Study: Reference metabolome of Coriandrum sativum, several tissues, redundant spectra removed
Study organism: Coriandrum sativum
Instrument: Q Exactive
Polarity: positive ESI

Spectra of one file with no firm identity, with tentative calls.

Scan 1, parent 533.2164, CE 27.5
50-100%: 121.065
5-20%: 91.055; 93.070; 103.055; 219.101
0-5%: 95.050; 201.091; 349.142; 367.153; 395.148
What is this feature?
By mass alone: 121.065 C8H9O+, 103.055 C8H7+, 93.070 C7H9+, 91.055 C7H7+. No formula scored well. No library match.

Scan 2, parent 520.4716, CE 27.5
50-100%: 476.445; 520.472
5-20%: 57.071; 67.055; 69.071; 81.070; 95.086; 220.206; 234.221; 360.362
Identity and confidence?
Ranked ion formulas (unconfirmed): C33H62NO3+, score 0.84. If right, neutral C33H61NO3, [M+H]+. Assuming C33H62NO3+: main product ions: 476.445 C31H58NO2+, 360.362 C25H46N+, 234.221 C16H28N+, 220.206 C15H26N+, 95.086 C7H11+, 81.070 C6H9+, 69.071 C5H9+, 67.055 C5H7+, 57.071 C4H9+. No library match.

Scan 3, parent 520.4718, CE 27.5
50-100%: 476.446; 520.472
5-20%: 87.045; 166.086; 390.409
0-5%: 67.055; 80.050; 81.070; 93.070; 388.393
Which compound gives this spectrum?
Ranked ion formulas (unconfirmed): C33H62NO3+, score 0.87. If right, neutral C33H61NO3, [M+H]+. Assuming C33H62NO3+: fragment formulas: 476.446 C31H58NO2+, 390.409 C27H52N+, 388.393 C27H50N+, 166.086 C9H12NO2+, 93.070 C7H9+, 87.045 C4H7O2+, 81.070 C6H9+, 80.050 C5H6N+. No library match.
